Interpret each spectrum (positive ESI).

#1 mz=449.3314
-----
{105.0689, 9} "C8H9+"
{107.0844, 8} "C8H11+"
{119.0834, 5} "C9H11+"
{120.0430, 10} "C7H6NO+"
{121.0973, 5} "C4H13N2O2+"
{277.2143, 6} "C18H29O2+"
{295.2355, 6} "C17H31N2O2+"
{297.2382, 5} "C18H33O3+"
{321.2554, 22}
{322.2643, 5}
{339.2636, 50}
{340.2690, 12}
{368.2956, 10} "C25H38NO+ (loss of CH7NO3)"
{396.2890, 100} "C26H38NO2+ (loss of 2 H2O + NH3)"
{397.2910, 26}
{398.2858, 5}
{413.3113, 84} "C26H41N2O2+ (loss of 2 H2O)"
{414.3096, 31}
{415.3004, 9}
{431.3141, 19}
{433.3067, 12} "C25H41N2O4+ (loss of CH4)"
{447.2915, 5}
-----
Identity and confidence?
Ion C26H45N2O4+, likely [M+H]+ of C26H44N2O4; structure open. Retention 16.2 min.

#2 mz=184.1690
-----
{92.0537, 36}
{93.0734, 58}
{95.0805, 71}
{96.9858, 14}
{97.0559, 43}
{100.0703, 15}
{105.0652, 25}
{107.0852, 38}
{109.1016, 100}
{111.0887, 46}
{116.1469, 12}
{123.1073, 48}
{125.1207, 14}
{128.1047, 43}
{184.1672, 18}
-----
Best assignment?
Ion C11H22NO+, likely [M+H]+ of C11H21NO; structure open. Much of the strong signal is not assigned to this ion. Retention 16.5 min.

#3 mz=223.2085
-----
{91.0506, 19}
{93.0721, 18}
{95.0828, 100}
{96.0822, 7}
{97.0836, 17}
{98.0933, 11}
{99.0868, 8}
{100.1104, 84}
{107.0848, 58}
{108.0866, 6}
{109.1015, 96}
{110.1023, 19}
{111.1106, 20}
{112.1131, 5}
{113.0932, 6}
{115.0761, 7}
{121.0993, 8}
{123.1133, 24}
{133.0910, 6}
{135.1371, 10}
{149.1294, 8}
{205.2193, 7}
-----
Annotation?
Low-mass fragments fit 109.1015 C8H13+. Formula: undetermined. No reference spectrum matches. Retention 16.6 min.

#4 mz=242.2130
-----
{91.0493, 5}
{93.0655, 6}
{95.0819, 100}
{96.0839, 14}
{97.0971, 26}
{99.0764, 5}
{100.0746, 6} "C5H10NO+"
{105.0672, 9}
{107.0844, 25} "C8H11+"
{109.1000, 90} "C8H13+"
{110.1049, 10}
{111.0906, 8}
{113.0933, 4}
{114.0891, 5} "C6H12NO+"
{115.1094, 6} "C7H15O+"
{121.0985, 7}
{123.1150, 27} "C9H15+"
{124.1192, 4}
{125.0948, 4}
{133.0959, 6}
{137.1320, 4} "C10H17+"
{149.1292, 3}
-----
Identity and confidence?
Ion formula probably C14H28NO2+. Retention 16.3 min.

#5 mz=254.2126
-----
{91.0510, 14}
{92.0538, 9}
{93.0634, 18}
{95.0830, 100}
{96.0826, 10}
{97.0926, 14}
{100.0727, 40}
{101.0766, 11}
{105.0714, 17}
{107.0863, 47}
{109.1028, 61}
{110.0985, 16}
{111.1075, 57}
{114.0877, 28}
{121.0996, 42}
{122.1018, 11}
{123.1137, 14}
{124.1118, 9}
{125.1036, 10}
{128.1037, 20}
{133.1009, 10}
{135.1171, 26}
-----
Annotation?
Ion formula probably C15H28NO2+. Much of the strong signal is not assigned to this ion. Retention 16.3 min.

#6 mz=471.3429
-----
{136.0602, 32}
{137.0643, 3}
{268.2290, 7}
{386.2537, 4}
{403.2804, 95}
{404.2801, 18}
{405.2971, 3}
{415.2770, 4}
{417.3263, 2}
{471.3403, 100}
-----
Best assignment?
Precursor loses C5H8 to 403.2804. Candidate ion formulas, none certain: C25H47N2O6+, score 0.23. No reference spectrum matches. Retention 16.7 min.

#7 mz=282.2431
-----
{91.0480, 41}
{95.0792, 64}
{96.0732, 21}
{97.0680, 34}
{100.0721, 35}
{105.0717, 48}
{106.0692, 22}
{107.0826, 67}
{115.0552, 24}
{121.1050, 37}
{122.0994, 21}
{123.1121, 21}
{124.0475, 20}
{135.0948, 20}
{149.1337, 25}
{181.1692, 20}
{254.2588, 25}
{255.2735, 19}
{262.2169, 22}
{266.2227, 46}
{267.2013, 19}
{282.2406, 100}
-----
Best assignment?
Ion formula probably C17H32NO2+. Much of the strong signal is not assigned to this ion. Retention 16.4 min.

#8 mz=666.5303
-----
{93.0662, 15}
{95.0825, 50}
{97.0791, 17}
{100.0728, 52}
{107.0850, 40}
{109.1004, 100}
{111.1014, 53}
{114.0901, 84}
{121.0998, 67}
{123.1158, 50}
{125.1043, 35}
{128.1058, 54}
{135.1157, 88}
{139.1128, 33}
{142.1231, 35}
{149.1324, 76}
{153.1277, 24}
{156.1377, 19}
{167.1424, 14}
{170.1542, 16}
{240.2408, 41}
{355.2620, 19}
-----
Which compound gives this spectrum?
Low-mass fragments fit 149.1324 C11H17+, 139.1128 C9H15O+. Formula: undetermined. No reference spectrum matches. Retention 16.5 min.

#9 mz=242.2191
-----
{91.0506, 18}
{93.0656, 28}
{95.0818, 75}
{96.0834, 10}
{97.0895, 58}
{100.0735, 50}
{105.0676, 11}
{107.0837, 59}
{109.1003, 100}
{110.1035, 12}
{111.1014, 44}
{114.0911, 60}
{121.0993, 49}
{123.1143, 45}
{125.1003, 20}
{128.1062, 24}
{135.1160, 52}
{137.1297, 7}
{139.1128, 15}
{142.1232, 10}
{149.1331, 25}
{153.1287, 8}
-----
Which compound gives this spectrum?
Formula: undetermined. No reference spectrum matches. Retention 16.6 min.

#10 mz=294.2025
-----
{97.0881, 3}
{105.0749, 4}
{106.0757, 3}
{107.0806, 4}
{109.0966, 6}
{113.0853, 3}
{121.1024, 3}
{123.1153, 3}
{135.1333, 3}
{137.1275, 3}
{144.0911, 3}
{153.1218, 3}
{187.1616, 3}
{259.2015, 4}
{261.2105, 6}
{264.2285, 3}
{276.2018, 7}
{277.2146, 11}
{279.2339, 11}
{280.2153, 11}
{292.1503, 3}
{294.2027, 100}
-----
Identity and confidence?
Ion formula probably C15H29NNaO3+. This ion alone may not settle the call. Retention 16.3 min.

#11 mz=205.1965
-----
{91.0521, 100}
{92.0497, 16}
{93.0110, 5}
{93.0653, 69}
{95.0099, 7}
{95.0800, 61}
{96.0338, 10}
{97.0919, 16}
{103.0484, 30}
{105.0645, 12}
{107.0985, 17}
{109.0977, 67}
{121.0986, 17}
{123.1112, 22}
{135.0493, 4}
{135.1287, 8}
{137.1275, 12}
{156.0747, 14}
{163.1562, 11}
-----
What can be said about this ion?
Ion formula probably C15H25+. Much of the strong signal is not assigned to this ion. Retention 16.5 min.

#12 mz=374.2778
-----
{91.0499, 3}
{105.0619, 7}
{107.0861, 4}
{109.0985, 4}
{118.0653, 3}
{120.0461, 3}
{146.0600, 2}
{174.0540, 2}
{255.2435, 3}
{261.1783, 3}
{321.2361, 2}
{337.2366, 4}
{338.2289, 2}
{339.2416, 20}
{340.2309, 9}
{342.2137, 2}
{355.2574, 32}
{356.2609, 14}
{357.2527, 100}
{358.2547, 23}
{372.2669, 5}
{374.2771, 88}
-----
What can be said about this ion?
Precursor loses H2O + NH3 to 339.2416. Candidate ion formulas, none certain: C22H36N3O2+, score 0.59; C20H37N3NaO2+, score 0.31. If right, neutral C22H35N3O2, [M+H]+. Under C22H36N3O2+: peaks explained: 357.2527 C22H33N2O2+, 339.2416 C22H31N2O+, 107.0861 C8H11+. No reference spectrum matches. Retention 16.3 min.

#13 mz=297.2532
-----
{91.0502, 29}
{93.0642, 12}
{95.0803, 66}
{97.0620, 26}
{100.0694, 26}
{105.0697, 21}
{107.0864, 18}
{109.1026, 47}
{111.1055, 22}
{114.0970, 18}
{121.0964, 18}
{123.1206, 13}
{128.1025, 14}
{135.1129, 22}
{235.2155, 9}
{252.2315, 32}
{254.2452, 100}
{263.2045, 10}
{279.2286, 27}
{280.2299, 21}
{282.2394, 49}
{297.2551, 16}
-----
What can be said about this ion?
Precursor loses HNCO to 254.2452, CH3NO to 252.2315. Low-mass fragments fit 107.0864 C8H11+. Formula: undetermined. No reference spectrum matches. Retention 16.2 min.

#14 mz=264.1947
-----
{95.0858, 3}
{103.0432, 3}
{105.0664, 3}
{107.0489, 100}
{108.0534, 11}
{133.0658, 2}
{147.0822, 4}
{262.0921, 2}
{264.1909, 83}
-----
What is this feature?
Candidate ion formulas, none certain: C16H26NO2+, score 0.71. If right, neutral C16H25NO2, [M+H]+. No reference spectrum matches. Retention 16.2 min.

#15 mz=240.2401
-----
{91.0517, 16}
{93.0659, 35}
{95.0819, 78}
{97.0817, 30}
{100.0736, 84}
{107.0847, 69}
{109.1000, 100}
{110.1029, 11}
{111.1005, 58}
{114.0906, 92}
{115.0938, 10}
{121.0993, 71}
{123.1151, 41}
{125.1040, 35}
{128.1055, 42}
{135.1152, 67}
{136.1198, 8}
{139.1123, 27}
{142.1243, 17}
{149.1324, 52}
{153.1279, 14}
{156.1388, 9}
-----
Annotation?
Formula: undetermined. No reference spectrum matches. Retention 16.5 min.

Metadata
Organism or sample type: Bacteria (unidentified marine isolate)
Acquired on: micrOTOF-Q II
Preparation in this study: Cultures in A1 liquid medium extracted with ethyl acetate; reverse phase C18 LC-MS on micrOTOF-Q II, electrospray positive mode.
Insecticidal activity class: C
Material: bacterial culture extract
Medium: A1 liquid medium
Extract: ethyl acetate
Method: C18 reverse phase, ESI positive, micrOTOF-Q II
Study: Dataset Creation from GNPS Molcular Networking
